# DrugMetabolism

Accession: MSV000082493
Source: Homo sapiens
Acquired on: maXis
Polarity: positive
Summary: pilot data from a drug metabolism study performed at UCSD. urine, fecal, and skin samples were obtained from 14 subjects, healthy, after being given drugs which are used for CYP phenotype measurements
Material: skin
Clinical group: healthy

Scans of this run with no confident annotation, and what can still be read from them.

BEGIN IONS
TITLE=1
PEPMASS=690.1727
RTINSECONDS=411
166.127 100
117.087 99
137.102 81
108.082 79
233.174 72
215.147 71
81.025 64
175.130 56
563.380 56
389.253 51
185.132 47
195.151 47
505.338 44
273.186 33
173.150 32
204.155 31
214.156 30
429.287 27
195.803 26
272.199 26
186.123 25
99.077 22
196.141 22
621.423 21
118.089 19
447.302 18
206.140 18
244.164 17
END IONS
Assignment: Fragments with one fitting formula: 108.082 C7H10N+.

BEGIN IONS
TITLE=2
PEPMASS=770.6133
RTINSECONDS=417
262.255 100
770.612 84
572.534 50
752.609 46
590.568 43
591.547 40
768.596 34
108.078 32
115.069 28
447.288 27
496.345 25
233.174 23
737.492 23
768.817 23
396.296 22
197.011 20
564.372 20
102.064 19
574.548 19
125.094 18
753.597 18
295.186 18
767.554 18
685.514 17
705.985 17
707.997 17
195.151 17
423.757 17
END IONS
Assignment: Ion formula probably C44H84NO9+.

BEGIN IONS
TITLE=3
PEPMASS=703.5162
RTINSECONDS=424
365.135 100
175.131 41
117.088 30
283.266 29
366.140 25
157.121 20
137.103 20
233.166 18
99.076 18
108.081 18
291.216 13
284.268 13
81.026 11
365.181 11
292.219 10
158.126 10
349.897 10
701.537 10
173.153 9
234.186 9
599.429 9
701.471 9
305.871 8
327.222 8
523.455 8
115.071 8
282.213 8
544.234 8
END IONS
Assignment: Fragments with one fitting formula: 108.081 C7H10N+.

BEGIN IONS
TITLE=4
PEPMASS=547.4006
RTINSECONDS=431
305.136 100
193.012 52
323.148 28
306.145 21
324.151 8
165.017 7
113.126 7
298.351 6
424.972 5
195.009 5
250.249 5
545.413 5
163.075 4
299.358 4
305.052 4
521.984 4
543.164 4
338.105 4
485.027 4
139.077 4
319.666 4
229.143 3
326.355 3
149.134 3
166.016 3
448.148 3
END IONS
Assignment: Ion C33H55O6+, likely [M+H]+ of C33H54O6; structure open. Likely class: Benzene and substituted derivatives.
Peak assignments: 163.075: C10H11O2+; 165.017: C8H5O4+; 193.012: C9H5O5+; 305.136: C17H21O5+; 323.148: C17H23O6+
Candidates for C33H54O6 [M+H]+, with the chance of each: Tris(2-ethylhexyl)trimellitate, CCCCC(CC)COC(=O)c1ccc(C(=O)OCC(CC)CCCC)c(C(=O)OCC(CC)CCCC)c1: 0.30; trioctyl benzene-1,2,4-tricarboxylate, CCCCCCCCOC(=O)c1ccc(C(=O)OCCCCCCCC)c(C(=O)OCCCCCCCC)c1: 0.14; tris(6-methylheptyl) benzene-1,2,4-tricarboxylate, CC(C)CCCCCOC(=O)c1ccc(C(=O)OCCCCCC(C)C)c(C(=O)OCCCCCC(C)C)c1: 0.09; trioctan-2-yl benzene-1,2,4-tricarboxylate, CCCCCCC(C)OC(=O)c1ccc(C(=O)OC(C)CCCCCC)c(C(=O)OC(C)CCCCCC)c1: 0.04; other: 0.43

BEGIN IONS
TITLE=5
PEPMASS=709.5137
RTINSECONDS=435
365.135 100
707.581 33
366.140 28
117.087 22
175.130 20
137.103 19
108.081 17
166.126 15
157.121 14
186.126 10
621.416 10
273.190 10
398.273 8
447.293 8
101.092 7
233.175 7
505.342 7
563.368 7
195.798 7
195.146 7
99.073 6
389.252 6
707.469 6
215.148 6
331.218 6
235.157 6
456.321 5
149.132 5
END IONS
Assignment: Fragments with one fitting formula: 149.132 C11H17+, 108.081 C7H10N+.

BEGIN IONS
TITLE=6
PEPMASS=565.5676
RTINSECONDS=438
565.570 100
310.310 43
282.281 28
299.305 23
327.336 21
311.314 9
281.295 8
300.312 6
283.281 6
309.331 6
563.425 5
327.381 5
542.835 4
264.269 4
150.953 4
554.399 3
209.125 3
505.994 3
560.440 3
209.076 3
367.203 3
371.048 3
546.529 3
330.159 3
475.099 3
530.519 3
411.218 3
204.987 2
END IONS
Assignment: Tentatively N-[2-(hexadecanoylamino)ethyl]octadecanamide, CCCCCCCCCCCCCCCCCC(=O)NCCNC(=O)CCCCCCCCCCCCCCC or a related isomer (C36H72N2O2, [M+H]+).
Peak assignments: 264.269: C18H34N+; 281.295: C18H37N2+; 282.281: C18H36NO+; 299.305: C18H39N2O+; 310.310: C20H40NO+; 327.336: C20H43N2O+; 565.570: C36H73N2O2+ (precursor)
Candidates for C36H72N2O2 [M+H]+, with the chance of each: N-[2-(hexadecanoylamino)ethyl]octadecanamide, CCCCCCCCCCCCCCCCCC(=O)NCCNC(=O)CCCCCCCCCCCCCCC: 0.69; other: 0.31

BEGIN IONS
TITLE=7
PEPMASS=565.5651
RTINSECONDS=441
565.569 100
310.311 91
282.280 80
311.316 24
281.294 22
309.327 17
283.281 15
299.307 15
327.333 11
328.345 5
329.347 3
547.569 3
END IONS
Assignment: Likely N-[2-(hexadecanoylamino)ethyl]octadecanamide, CCCCCCCCCCCCCCCCCC(=O)NCCNC(=O)CCCCCCCCCCCCCCC or a close isomer (C36H72N2O2, [M+H]+).
Peak assignments: 281.294: C18H37N2+; 282.280: C18H36NO+; 299.307: C18H39N2O+; 309.327: C20H41N2+; 310.311: C20H40NO+; 327.333: C20H43N2O+; 565.569: C36H73N2O2+ (precursor)
Candidates for C36H72N2O2 [M+H]+, with the chance of each: N-[2-(hexadecanoylamino)ethyl]octadecanamide, CCCCCCCCCCCCCCCCCC(=O)NCCNC(=O)CCCCCCCCCCCCCCC: 0.72; other: 0.28

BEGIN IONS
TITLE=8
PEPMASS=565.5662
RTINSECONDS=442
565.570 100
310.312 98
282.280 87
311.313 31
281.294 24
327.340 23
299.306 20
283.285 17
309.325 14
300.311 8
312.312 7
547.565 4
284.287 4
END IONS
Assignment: Likely N-[2-(hexadecanoylamino)ethyl]octadecanamide, CCCCCCCCCCCCCCCCCC(=O)NCCNC(=O)CCCCCCCCCCCCCCC or a close isomer (C36H72N2O2, [M+H]+).
Peak assignments: 281.294: C18H37N2+; 282.280: C18H36NO+; 299.306: C18H39N2O+; 309.325: C20H41N2+; 310.312: C20H40NO+; 565.570: C36H73N2O2+ (precursor)
Candidates for C36H72N2O2 [M+H]+, with the chance of each: N-[2-(hexadecanoylamino)ethyl]octadecanamide, CCCCCCCCCCCCCCCCCC(=O)NCCNC(=O)CCCCCCCCCCCCCCC: 0.72; other: 0.28

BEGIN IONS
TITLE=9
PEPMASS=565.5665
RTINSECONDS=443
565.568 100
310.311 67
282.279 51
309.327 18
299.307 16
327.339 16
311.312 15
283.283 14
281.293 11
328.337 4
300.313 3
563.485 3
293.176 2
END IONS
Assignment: Likely N-[2-(hexadecanoylamino)ethyl]octadecanamide, CCCCCCCCCCCCCCCCCC(=O)NCCNC(=O)CCCCCCCCCCCCCCC or a close isomer (C36H72N2O2, [M+H]+).
Peak assignments: 281.293: C18H37N2+; 282.279: C18H36NO+; 299.307: C18H39N2O+; 309.327: C20H41N2+; 310.311: C20H40NO+; 327.339: C20H43N2O+; 565.568: C36H73N2O2+ (precursor)
Candidates for C36H72N2O2 [M+H]+, with the chance of each: N-[2-(hexadecanoylamino)ethyl]octadecanamide, CCCCCCCCCCCCCCCCCC(=O)NCCNC(=O)CCCCCCCCCCCCCCC: 0.72; other: 0.28

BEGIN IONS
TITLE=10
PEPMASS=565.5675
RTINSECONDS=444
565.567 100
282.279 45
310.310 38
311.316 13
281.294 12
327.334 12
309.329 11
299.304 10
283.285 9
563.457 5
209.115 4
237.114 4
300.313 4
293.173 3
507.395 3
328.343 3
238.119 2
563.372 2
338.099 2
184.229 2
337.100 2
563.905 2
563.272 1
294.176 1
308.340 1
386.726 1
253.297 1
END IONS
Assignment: Tentatively N-[2-(hexadecanoylamino)ethyl]octadecanamide, CCCCCCCCCCCCCCCCCC(=O)NCCNC(=O)CCCCCCCCCCCCCCC or a related isomer (C36H72N2O2, [M+H]+). A better scan would help confirm this.
Peak assignments: 281.294: C18H37N2+; 282.279: C18H36NO+; 299.304: C18H39N2O+; 310.310: C20H40NO+; 327.334: C20H43N2O+; 565.567: C36H73N2O2+ (precursor)
Candidates for C36H72N2O2 [M+H]+, with the chance of each: N-[2-(hexadecanoylamino)ethyl]octadecanamide, CCCCCCCCCCCCCCCCCC(=O)NCCNC(=O)CCCCCCCCCCCCCCC: 0.69; other: 0.31

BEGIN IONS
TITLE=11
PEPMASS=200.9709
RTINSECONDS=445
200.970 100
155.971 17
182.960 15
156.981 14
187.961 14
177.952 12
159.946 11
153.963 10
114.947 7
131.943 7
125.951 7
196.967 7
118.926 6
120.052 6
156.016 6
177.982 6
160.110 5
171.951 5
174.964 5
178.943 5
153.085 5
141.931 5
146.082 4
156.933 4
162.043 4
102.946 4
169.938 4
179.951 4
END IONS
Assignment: Ion formula probably C9H3ClNaO2+.

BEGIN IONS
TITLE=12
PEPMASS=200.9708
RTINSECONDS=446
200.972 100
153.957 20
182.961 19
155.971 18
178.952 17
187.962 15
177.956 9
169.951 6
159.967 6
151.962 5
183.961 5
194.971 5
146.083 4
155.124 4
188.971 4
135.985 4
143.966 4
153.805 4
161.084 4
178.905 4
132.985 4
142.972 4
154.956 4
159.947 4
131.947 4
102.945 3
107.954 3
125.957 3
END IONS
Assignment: Reads as inorganic or metal-containing ion. A better scan would help confirm this.

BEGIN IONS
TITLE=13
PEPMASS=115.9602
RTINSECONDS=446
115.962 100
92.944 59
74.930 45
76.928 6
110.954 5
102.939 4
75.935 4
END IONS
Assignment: Reads as inorganic or metal-containing ion.

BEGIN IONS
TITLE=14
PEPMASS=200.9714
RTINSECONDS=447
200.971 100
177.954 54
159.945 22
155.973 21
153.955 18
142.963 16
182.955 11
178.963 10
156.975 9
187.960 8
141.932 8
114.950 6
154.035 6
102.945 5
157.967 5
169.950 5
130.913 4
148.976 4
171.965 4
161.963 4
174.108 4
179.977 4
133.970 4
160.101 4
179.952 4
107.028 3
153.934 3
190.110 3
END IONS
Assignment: Reads as inorganic or metal-containing ion. A better scan would help confirm this.

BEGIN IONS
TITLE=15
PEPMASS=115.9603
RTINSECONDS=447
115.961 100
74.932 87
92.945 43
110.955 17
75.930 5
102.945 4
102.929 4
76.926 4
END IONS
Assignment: Reads as inorganic or metal-containing ion.
